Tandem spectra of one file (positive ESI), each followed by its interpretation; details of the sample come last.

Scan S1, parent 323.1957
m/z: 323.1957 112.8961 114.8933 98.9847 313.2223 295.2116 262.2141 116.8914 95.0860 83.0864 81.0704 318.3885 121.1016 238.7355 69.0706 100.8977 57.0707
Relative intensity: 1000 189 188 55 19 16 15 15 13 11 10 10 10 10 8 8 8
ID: Small ions: 121.1016 C9H13+, 95.0860 C7H11+, 83.0864 C6H11+, 81.0704 C6H9+. tR 16.0 min.

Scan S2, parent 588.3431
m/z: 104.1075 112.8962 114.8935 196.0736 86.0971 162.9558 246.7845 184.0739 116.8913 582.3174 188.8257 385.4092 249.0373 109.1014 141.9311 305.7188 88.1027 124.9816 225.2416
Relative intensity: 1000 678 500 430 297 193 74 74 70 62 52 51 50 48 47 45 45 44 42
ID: Small ions: 104.1075 C5H14NO+, 86.0971 C5H12N+. Commonly read as 104.1075 (choline), though other structures fit. tR 16.1 min.

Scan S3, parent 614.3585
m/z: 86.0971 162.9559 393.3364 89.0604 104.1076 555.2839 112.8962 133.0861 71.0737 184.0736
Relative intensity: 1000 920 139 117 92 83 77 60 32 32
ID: A weak lead: LPC 22:2 or its isomer PC O-22:2, C30H58NO7P, [M+K]+. tR 16.1 min.
Annotated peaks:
  m/z 162.9559 C2H5KO4P+
  m/z 104.1076 C5H14NO+
  m/z 86.0971 C5H12N+

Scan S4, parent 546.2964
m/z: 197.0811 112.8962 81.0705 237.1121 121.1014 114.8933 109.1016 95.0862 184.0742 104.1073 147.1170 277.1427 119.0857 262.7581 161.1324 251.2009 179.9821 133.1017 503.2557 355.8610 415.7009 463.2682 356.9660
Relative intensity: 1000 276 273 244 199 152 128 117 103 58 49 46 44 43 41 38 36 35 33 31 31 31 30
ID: Small ions: 121.1014 C9H13+, 109.1016 C8H13+, 104.1073 C5H14NO+, 95.0862 C7H11+, 81.0705 C6H9+. Candidate ion formulas, none certain: C32H40N3O5+, score 0.24. tR 16.1 min.

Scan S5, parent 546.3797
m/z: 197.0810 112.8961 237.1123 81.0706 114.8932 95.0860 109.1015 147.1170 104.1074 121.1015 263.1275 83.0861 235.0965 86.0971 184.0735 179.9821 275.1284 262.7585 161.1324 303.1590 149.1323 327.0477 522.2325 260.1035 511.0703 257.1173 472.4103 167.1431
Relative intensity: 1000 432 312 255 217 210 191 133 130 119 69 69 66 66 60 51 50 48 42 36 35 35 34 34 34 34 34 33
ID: Tentative composition C32H52NO6+. tR 16.2 min.
Annotated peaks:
  m/z 275.1284 C16H19O4+
  m/z 237.1123 C13H17O4+
  m/z 235.0965 C13H15O4+
  m/z 197.0810 C10H13O4+
  m/z 161.1324 C12H17+
  m/z 147.1170 C11H15+
  m/z 121.1015 C9H13+
  m/z 109.1015 C8H13+
  m/z 104.1074 C5H14NO+
  m/z 95.0860 C7H11+
  m/z 86.0971 C5H12N+
  m/z 83.0861 C6H11+
  m/z 81.0706 C6H9+

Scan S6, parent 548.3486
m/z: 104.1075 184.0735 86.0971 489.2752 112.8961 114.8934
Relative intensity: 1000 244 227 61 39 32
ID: Small ions: 104.1075 C5H14NO+, 86.0971 C5H12N+. Commonly read as 104.1075 (choline), though other structures fit. Candidate ion formulas, none certain: C33H46N3O4+, score 0.45. tR 16.4 min.

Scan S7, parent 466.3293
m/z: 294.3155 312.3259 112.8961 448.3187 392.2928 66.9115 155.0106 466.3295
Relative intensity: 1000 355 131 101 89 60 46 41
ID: The ion is C23H49NO6P+. tR 16.5 min.

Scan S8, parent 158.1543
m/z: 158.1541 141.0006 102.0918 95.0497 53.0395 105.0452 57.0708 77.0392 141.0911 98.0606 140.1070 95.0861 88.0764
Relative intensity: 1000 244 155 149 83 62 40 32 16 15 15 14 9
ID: Likely formula C9H19NO ([M+H]+, ion C9H20NO+). tR 16.7 min.

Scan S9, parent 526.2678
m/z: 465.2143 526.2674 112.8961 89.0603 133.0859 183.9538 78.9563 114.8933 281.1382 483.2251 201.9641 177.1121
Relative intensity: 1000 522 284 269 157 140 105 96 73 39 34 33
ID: The ion is C23H47KNNaO6P+. Another ion of the same compound would help confirm this. tR 16.7 min.

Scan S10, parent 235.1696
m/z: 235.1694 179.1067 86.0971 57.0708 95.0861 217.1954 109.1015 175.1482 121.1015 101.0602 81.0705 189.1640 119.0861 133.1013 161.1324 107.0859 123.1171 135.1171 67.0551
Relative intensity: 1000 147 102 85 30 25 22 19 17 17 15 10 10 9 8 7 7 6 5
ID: Mass differences fit C4H8 to 179.1067, C2H4O2 to 175.1482. Small ions: 133.1013 C10H13+, 121.1015 C9H13+, 119.0861 C9H11+, 109.1015 C8H13+, 101.0602 C5H9O2+, 95.0861 C7H11+, 86.0971 C5H12N+, 81.0705 C6H9+. Commonly read as 86.0971 (leucine or isoleucine immonium), though other structures fit. tR 16.8 min.

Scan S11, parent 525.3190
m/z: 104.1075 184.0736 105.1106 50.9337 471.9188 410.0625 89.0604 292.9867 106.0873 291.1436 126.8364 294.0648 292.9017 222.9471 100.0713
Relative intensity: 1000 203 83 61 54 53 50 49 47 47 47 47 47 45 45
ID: Small ions: 104.1075 C5H14NO+, 89.0604 C4H9O2+. Commonly read as 104.1075 (choline), though other structures fit. tR 16.9 min.

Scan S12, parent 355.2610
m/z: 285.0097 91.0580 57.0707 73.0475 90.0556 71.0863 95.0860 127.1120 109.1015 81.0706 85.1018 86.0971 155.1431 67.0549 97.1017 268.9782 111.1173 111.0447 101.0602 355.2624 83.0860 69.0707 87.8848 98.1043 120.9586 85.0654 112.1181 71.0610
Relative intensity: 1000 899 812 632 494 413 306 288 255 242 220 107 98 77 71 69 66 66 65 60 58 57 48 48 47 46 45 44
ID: Small ions: 127.1120 C8H15O+, 111.1173 C8H15+, 111.0447 C6H7O2+, 109.1015 C8H13+, 101.0602 C5H9O2+, 97.1017 C7H13+, 95.0860 C7H11+, 90.0556 C3H8NO2+, 86.0971 C5H12N+, 85.1018 C6H13+, 83.0860 C6H11+, 81.0706 C6H9+, 71.0863 C5H11+, 67.0549 C5H7+. tR 16.9 min.

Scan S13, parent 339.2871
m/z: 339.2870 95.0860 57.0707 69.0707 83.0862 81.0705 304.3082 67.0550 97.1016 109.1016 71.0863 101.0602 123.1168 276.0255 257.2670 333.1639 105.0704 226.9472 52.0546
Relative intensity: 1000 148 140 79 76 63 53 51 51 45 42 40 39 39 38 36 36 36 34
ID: Likely the lipid MG O-16:0 (C19H40O3, [M+Na]+). Another ion of the same compound would help confirm this. tR 16.9 min.
Annotated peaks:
  m/z 339.2870 C19H40NaO3+ (precursor)
  m/z 123.1168 C9H15+
  m/z 109.1016 C8H13+
  m/z 101.0602 C5H9O2+
  m/z 97.1016 C7H13+
  m/z 95.0860 C7H11+
  m/z 83.0862 C6H11+
  m/z 81.0705 C6H9+
  m/z 71.0863 C5H11+
  m/z 69.0707 C5H9+
  m/z 67.0550 C5H7+
  m/z 57.0707 C4H9+

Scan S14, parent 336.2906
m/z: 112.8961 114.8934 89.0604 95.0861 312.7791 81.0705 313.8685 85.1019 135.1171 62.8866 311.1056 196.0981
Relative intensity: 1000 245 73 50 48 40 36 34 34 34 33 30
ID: Small ions: 95.0861 C7H11+, 89.0604 C4H9O2+. tR 17.0 min.

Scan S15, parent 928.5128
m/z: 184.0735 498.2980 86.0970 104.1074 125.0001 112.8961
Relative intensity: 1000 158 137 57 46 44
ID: Small ions: 104.1074 C5H14NO+, 86.0970 C5H12N+. tR 17.0 min.

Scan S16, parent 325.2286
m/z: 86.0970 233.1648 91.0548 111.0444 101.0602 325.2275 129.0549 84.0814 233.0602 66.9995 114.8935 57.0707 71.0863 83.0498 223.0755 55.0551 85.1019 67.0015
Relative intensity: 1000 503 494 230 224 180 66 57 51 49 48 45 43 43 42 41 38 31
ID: Likely Denatonium, CC[N+](CC)(CC(=O)Nc1c(C)cccc1C)Cc1ccccc1 (C21H29N2O, [M]+). Class: Carboxylic acids and derivatives. tR 17.1 min.
Chance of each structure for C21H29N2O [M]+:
  0.87 Denatonium, CC[N+](CC)(CC(=O)Nc1c(C)cccc1C)Cc1ccccc1
  0.13 something else
Annotated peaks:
  m/z 325.2275 C21H29N2O+ (precursor)
  m/z 233.1648 C14H21N2O+
  m/z 91.0548 C7H7+ benzyl/tropylium
  m/z 86.0970 C5H12N+
  m/z 84.0814 C5H10N+
  m/z 83.0498 C5H7O+
  m/z 71.0863 C5H11+
  m/z 57.0707 C4H9+
  m/z 55.0551 C4H7+

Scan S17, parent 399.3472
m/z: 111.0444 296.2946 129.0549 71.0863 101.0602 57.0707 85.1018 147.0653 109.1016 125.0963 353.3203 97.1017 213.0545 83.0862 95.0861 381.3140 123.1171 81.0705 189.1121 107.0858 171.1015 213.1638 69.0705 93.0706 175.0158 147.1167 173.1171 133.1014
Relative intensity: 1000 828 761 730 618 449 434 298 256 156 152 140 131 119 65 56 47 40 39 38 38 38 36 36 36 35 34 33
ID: Likely formula C24H46O4 ([M+H]+, ion C24H47O4+). Class: Fatty Acyls. tR 17.1 min.
Chance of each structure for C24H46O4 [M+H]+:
  0.16 bis(7-methyloctyl) hexanedioate, CC(C)CCCCCCOC(=O)CCCCC(=O)OCCCCCCC(C)C
  0.03 dinonyl hexanedioate, CCCCCCCCCOC(=O)CCCCC(=O)OCCCCCCCCC
  0.81 something else
Annotated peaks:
  m/z 147.0653 C6H11O4+
  m/z 129.0549 C6H9O3+
  m/z 125.0963 C8H13O+
  m/z 123.1171 C9H15+
  m/z 111.0444 C6H7O2+
  m/z 109.1016 C8H13+
  m/z 101.0602 C5H9O2+
  m/z 97.1017 C7H13+
  m/z 95.0861 C7H11+
  m/z 85.1018 C6H13+
  m/z 83.0862 C6H11+
  m/z 71.0863 C5H11+
  m/z 57.0707 C4H9+

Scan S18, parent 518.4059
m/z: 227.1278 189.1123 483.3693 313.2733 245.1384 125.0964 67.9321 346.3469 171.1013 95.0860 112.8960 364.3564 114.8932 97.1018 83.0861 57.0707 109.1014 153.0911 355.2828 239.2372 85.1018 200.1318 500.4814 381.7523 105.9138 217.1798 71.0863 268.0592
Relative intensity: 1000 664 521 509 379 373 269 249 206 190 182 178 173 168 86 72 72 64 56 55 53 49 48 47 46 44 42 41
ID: Tentative composition C28H56NO7+. tR 17.2 min.
Annotated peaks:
  m/z 483.3693 C28H51O6+
  m/z 245.1384 C12H21O5+
  m/z 239.2372 C16H31O+
  m/z 227.1278 C12H19O4+
  m/z 217.1798 C12H25O3+
  m/z 189.1123 C9H17O4+
  m/z 171.1013 C9H15O3+
  m/z 153.0911 C9H13O2+
  m/z 125.0964 C8H13O+
  m/z 109.1014 C8H13+
  m/z 97.1018 C7H13+
  m/z 95.0860 C7H11+
  m/z 85.1018 C6H13+
  m/z 83.0861 C6H11+
  m/z 71.0863 C5H11+
  m/z 57.0707 C4H9+

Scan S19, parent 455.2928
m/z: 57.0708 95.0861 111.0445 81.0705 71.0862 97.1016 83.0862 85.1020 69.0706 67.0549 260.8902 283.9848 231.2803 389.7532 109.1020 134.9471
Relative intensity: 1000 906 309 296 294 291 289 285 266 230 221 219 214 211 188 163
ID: Small ions: 111.0445 C6H7O2+, 109.1020 C8H13+, 97.1016 C7H13+, 95.0861 C7H11+, 85.1020 C6H13+, 83.0862 C6H11+, 81.0705 C6H9+, 71.0862 C5H11+, 69.0706 C5H9+, 67.0549 C5H7+. tR 17.2 min.

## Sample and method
Organism listed for the study: Bathymodiolus antarcticus|1684310
Instrument: Q Exactive
Preparation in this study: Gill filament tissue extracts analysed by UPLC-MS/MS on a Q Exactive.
Material: gill filament
Title: MetaboLights MTBLS746 - GNPS Spatial metabolomics of in situ, host-microbe interactions (UPLC-MS/MS assay)
Accession: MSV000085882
